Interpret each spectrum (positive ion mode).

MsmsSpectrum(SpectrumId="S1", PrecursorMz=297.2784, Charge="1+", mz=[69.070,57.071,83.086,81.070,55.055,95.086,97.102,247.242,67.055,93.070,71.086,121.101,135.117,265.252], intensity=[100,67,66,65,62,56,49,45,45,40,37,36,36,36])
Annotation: Tentatively the lipid FA 18:1 methyl ester (C19H36O2, [M+H]+). Confidence 0.64. RT 2 s.
Peak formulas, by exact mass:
- m/z 55.055 C4H7+
- m/z 57.071 C4H9+
- m/z 67.055 C5H7+
- m/z 69.070 C5H9+
- m/z 71.086 C5H11+
- m/z 81.070 C6H9+
- m/z 83.086 C6H11+
- m/z 93.070 C7H9+
- m/z 95.086 C7H11+
- m/z 97.102 C7H13+
- m/z 121.101 C9H13+
- m/z 135.117 C10H15+
- m/z 247.242 C18H31+ (CH6O2 lost)

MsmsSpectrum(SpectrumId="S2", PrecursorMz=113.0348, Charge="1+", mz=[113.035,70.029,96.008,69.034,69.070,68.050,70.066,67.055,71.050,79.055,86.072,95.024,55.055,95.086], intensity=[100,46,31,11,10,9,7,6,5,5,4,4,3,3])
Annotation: Likely Uracil, O=c1cc[nH]c(=O)[nH]1 (C4H4N2O2, [M+H]+). Class: Diazines. Confidence 0.71. RT 2 s.
Candidates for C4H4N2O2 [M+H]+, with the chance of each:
- Uracil, O=c1cc[nH]c(=O)[nH]1 (0.71)
- something else (0.29)
Peak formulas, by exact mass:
- m/z 70.029 C3H4NO+ (HNCO lost)
- m/z 95.024 C4H3N2O+ (H2O lost)
- m/z 96.008 C4H2NO2+ (NH3 lost)
- m/z 113.035 C4H5N2O2+ (precursor)

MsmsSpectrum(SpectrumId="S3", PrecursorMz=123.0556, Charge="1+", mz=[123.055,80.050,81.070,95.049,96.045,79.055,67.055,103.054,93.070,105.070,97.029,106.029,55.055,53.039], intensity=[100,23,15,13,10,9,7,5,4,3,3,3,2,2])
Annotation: Likely Nicotinamide, NC(=O)c1cccnc1 (C6H6N2O, [M+H]+). RT 2 s.

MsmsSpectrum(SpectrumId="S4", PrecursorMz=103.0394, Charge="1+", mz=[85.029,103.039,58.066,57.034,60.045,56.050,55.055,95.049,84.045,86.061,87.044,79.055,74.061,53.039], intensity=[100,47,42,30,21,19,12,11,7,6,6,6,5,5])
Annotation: Ion C4H7O3+, likely [M+H]+ of C4H6O3; structure open. Confidence 0.70. RT 4 s.
Peak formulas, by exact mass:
- m/z 57.034 C3H5O+ (CH2O2 lost)
- m/z 85.029 C4H5O2+ (H2O lost)
- m/z 103.039 C4H7O3+ (precursor)

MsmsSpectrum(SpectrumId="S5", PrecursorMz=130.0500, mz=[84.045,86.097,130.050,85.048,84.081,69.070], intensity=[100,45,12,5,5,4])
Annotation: Likely Pyroglutamic acid, O=C1CCC(C(=O)O)N1 or a close isomer (C5H7NO3, [M+H]+). Class: Carboxylic acids and derivatives. Confidence 0.77. RT 9 s.
Candidates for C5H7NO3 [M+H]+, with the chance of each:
- Pyroglutamic acid, O=C1CCC(C(=O)O)N1 (0.39)
- 4-hydroxy-2,3-dihydro-1H-pyrrole-2-carboxylic acid, O=C(O)C1CC(O)=CN1 (0.03)
- something else (0.58)
Peak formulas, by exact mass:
- m/z 84.045 C4H6NO+ (CH2O2 lost)
- m/z 130.050 C5H8NO3+ (precursor)

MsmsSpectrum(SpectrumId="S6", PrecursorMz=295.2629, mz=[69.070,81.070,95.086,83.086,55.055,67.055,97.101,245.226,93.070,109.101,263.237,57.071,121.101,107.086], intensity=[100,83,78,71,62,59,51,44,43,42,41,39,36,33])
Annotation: Tentatively the lipid FA 18:1;O methyl ester (C19H36O3, [M+H-H2O]+). Confidence 0.66. RT 10 s.
Peak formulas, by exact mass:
- m/z 55.055 C4H7+
- m/z 57.071 C4H9+
- m/z 67.055 C5H7+
- m/z 69.070 C5H9+
- m/z 81.070 C6H9+
- m/z 83.086 C6H11+
- m/z 93.070 C7H9+
- m/z 95.086 C7H11+
- m/z 97.101 C7H13+
- m/z 107.086 C8H11+
- m/z 109.101 C8H13+
- m/z 121.101 C9H13+
- m/z 263.237 C18H31O+ (CH4O lost)

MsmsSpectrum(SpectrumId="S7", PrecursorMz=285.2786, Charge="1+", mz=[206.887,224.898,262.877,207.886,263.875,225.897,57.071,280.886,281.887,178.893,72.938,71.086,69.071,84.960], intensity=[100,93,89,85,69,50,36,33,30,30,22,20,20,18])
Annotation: Best ion formula, uncertain: C18H37O2+. Much of the strong signal is not assigned to this ion. RT 13 s.

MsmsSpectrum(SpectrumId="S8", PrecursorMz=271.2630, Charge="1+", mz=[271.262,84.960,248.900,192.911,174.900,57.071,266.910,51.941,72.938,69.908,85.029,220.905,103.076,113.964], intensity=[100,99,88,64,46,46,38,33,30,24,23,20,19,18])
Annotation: Ion C17H35O2+, likely [M+H]+ of C17H34O2; structure open. Much of the strong signal is not assigned to this ion. RT 13 s.

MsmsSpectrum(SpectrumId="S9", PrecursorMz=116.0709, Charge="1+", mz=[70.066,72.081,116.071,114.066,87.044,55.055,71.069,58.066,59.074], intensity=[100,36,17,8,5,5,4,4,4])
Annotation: [M+H]+ of C5H9NO2; best candidate, uncertain: Proline, O=C(O)C1CCCN1. Class: Carboxylic acids and derivatives. Confidence 0.68. RT 14 s.
Candidates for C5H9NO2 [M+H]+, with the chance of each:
- Proline, O=C(O)C1CCCN1 (0.68)
- 2-imino-3-methylbutanoic acid, CC(C)C(=N)C(=O)O (0.04)
- 2-(prop-1-enylamino)acetic acid, CC=CNCC(=O)O (0.03)
- something else (0.25)
Peak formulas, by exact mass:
- m/z 55.055 C4H7+ (CH3NO2 lost)
- m/z 58.066 C3H8N+ (C2H2O2 lost)
- m/z 70.066 C4H8N+ (CH2O2 lost)
- m/z 72.081 C4H10N+ (CO2 lost)
- m/z 87.044 C4H7O2+ (CH3N lost)
- m/z 116.071 C5H10NO2+ (precursor)

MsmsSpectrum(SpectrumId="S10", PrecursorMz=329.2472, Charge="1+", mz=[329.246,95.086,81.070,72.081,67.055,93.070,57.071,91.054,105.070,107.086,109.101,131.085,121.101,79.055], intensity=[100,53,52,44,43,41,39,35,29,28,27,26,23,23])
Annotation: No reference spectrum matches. No confident formula. Small ions: 131.085 C10H11+, 121.101 C9H13+, 109.101 C8H13+, 107.086 C8H11+, 105.070 C8H9+, 95.086 C7H11+, 93.070 C7H9+, 91.054 C7H7+, 81.070 C6H9+, 79.055 C6H7+, 72.081 C4H10N+, 67.055 C5H7+, 57.071 C4H9+. Possible markers: 91.054 (benzyl or tropylium). RT 14 s.

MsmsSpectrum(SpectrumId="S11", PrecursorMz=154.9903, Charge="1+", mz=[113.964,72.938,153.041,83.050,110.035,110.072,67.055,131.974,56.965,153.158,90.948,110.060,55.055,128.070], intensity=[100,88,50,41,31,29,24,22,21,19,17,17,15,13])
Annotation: Reads as iron adduct ion (FeC4H7N2O+). Confidence 0.94. RT 16 s.

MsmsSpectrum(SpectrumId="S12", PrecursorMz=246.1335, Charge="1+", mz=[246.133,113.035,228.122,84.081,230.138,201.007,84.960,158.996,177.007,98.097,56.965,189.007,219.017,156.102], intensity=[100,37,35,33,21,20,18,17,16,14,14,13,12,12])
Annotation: Best ion formula, uncertain: C11H20NO5+. This scan alone may not settle the call. RT 18 s.

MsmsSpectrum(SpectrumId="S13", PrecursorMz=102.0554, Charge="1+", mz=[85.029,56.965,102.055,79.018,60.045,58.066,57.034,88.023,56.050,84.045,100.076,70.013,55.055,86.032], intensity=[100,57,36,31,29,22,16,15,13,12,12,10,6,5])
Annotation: Ion C4H8NO2+, likely [M+H]+ of C4H7NO2; structure open. Confidence 0.72. RT 18 s.
Candidates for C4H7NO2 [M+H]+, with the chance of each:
- Acetoacetamide, CC(=O)CC(N)=O (0.24)
- something else (0.76)
Peak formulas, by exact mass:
- m/z 56.050 C3H6N+ (CH2O2 lost)
- m/z 57.034 C3H5O+ (CH3NO lost)
- m/z 58.066 C3H8N+ (CO2 lost)
- m/z 60.045 C2H6NO+ (C2H2O lost)
- m/z 84.045 C4H6NO+ (H2O lost)
- m/z 85.029 C4H5O2+ (NH3 lost)
- m/z 102.055 C4H8NO2+ (precursor)

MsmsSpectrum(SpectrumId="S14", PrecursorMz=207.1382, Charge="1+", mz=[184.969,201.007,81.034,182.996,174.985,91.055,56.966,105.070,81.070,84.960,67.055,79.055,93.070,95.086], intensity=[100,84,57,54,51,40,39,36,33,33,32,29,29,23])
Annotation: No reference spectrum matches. No confident formula. Small ions: 105.070 C8H9+, 95.086 C7H11+, 93.070 C7H9+, 91.055 C7H7+, 81.070 C6H9+, 81.034 C5H5O+, 79.055 C6H7+, 67.055 C5H7+. Possible markers: 91.055 (benzyl or tropylium). RT 20 s.

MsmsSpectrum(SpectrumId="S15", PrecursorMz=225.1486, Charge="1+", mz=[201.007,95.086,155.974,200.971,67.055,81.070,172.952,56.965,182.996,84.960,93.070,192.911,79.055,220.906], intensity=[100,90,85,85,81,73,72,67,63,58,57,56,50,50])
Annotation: Best ion formula, uncertain: C13H21O3+. This scan alone may not settle the call. RT 20 s.

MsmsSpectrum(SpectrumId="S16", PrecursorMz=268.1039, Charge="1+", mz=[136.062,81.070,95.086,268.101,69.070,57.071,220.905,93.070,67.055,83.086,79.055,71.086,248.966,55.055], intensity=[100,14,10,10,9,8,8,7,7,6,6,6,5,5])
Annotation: Likely Adenosine, Nc1ncnc2c1ncn2C1OC(CO)C(O)C1O or a close isomer (C10H13N5O4, [M+H]+). Confidence 0.81. RT 21 s.
Candidates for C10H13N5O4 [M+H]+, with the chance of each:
- Adenosine, Nc1ncnc2c1ncn2C1OC(CO)C(O)C1O (0.46)
- something else (0.54)
Peak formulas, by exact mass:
- m/z 55.055 C4H7+
- m/z 57.071 C4H9+
- m/z 67.055 C5H7+
- m/z 69.070 C5H9+
- m/z 71.086 C5H11+
- m/z 79.055 C6H7+
- m/z 81.070 C6H9+
- m/z 83.086 C6H11+
- m/z 93.070 C7H9+
- m/z 95.086 C7H11+
- m/z 136.062 C5H6N5+

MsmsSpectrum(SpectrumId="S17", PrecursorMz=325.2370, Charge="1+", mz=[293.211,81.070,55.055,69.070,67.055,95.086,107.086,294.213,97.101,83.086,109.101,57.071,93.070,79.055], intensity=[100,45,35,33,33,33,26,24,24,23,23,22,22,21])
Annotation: Tentatively the lipid FA 18:3;O2 methyl ester (C19H32O4, [M+H]+). Confidence 0.63. RT 21 s.
Peak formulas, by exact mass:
- m/z 55.055 C4H7+
- m/z 57.071 C4H9+
- m/z 67.055 C5H7+
- m/z 69.070 C5H9+
- m/z 79.055 C6H7+
- m/z 81.070 C6H9+
- m/z 83.086 C6H11+
- m/z 93.070 C7H9+
- m/z 95.086 C7H11+
- m/z 97.101 C7H13+
- m/z 107.086 C8H11+
- m/z 109.101 C8H13+
- m/z 293.211 C18H29O3+ (CH4O lost)

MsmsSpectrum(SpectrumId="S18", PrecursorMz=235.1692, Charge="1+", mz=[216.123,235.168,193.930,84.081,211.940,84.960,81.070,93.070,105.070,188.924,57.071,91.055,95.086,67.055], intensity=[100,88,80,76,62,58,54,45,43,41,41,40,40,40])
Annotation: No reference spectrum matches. No confident formula. Small ions: 105.070 C8H9+, 95.086 C7H11+, 93.070 C7H9+, 91.055 C7H7+, 84.081 C5H10N+, 81.070 C6H9+, 67.055 C5H7+, 57.071 C4H9+. Possible markers: 91.055 (benzyl or tropylium), 84.081 (lysine or pipecolate immonium). RT 22 s.

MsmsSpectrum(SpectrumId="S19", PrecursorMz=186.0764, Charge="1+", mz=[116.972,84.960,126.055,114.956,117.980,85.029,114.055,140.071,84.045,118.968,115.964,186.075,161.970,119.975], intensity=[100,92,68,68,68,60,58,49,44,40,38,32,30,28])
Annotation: Best ion formula, uncertain: C8H12NO4+. This scan alone may not settle the call. Much of the strong signal is not assigned to this ion. RT 23 s.

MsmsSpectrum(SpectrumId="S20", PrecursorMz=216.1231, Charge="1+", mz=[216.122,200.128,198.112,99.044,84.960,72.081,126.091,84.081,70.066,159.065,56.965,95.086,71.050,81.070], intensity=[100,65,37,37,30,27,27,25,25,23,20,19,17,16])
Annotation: Best ion formula, uncertain: C10H18NO4+. Confidence 0.76. RT 23 s.
Peak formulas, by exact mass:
- m/z 70.066 C4H8N+
- m/z 71.050 C4H7O+
- m/z 72.081 C4H10N+
- m/z 81.070 C6H9+
- m/z 84.081 C5H10N+
- m/z 95.086 C7H11+
- m/z 99.044 C5H7O2+
- m/z 126.091 C7H12NO+ (C3H6O3 lost)
- m/z 159.065 C7H11O4+ (C3H7N lost)
- m/z 198.112 C10H16NO3+ (H2O lost)
- m/z 216.122 C10H18NO4+ (precursor)

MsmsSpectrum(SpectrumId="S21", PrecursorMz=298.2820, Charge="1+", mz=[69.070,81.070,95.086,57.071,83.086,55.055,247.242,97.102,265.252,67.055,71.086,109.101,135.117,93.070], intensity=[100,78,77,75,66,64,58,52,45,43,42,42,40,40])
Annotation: Best ion formula, uncertain: C19H37O2+. The selected precursor is its M+1 isotope peak. Confidence 0.71. RT 23 s.

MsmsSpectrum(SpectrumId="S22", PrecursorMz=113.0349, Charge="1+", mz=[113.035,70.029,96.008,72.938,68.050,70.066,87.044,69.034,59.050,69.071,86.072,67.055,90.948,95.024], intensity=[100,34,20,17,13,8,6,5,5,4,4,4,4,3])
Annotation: [M+H]+ of C4H4N2O2; best candidate, uncertain: Uracil, O=c1cc[nH]c(=O)[nH]1. RT 25 s.

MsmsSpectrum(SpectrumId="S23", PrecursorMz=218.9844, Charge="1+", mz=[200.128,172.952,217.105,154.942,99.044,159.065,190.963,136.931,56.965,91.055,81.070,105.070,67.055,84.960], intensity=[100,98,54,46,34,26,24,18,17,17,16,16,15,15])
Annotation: Reads as inorganic or metal-containing ion. This scan alone may not settle the call. Confidence 0.78. RT 25 s.

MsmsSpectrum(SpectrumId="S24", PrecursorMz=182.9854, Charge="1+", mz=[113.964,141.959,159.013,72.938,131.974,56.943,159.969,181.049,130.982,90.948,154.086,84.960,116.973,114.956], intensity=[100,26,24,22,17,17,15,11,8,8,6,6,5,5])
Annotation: Reads as iron adduct ion (FeC5H7N2O2+). Confidence 0.76. RT 25 s.

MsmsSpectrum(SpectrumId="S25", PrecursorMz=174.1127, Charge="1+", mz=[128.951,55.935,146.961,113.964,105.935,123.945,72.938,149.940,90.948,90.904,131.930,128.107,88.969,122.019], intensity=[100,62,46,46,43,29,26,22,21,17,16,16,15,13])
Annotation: Best ion formula, uncertain: C8H16NO3+. This scan alone may not settle the call. Much of the strong signal is not assigned to this ion. RT 25 s.

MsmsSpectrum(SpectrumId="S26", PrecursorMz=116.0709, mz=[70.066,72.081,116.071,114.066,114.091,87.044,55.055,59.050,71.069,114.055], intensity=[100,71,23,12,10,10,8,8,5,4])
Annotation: [M+H]+ of C5H9NO2; best candidate, uncertain: Proline, O=C(O)C1CCCN1. Class: Carboxylic acids and derivatives. Confidence 0.68. RT 25 s.
Candidates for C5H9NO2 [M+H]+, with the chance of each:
- Proline, O=C(O)C1CCCN1 (0.68)
- 2-imino-3-methylbutanoic acid, CC(C)C(=N)C(=O)O (0.04)
- 2-(prop-1-enylamino)acetic acid, CC=CNCC(=O)O (0.03)
- something else (0.25)
Peak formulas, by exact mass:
- m/z 55.055 C4H7+ (CH3NO2 lost)
- m/z 59.050 C3H7O+ (C2H3NO lost)
- m/z 70.066 C4H8N+ (CH2O2 lost)
- m/z 72.081 C4H10N+ (CO2 lost)
- m/z 87.044 C4H7O2+ (CH3N lost)
- m/z 116.071 C5H10NO2+ (precursor)

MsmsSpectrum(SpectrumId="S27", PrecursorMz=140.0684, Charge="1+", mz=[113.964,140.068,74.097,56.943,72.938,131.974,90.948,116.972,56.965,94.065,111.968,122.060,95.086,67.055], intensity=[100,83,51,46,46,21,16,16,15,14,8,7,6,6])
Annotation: Reads as inorganic or metal-containing ion. This scan alone may not settle the call. Confidence 0.78. RT 26 s.

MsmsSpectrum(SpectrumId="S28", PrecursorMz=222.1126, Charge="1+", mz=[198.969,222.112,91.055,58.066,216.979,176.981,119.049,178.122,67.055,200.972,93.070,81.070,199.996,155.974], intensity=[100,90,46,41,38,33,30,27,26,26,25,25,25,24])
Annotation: Best ion formula, uncertain: C12H16NO3+. This scan alone may not settle the call. Confidence 0.84. RT 27 s.
Peak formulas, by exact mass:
- m/z 58.066 C3H8N+
- m/z 67.055 C5H7+
- m/z 81.070 C6H9+
- m/z 91.055 C7H7+
- m/z 93.070 C7H9+
- m/z 119.049 C8H7O+
- m/z 178.122 C11H16NO+ (CO2 lost)
- m/z 222.112 C12H16NO3+ (precursor)

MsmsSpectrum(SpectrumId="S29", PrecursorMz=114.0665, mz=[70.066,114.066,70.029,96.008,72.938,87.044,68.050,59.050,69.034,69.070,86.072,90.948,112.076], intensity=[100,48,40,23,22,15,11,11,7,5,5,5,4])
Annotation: Best ion formula, uncertain: C4H8N3O+. RT 27 s.

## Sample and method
Acquired on: Q Exactive Plus
Method: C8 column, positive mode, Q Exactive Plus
Run type: blank
Study: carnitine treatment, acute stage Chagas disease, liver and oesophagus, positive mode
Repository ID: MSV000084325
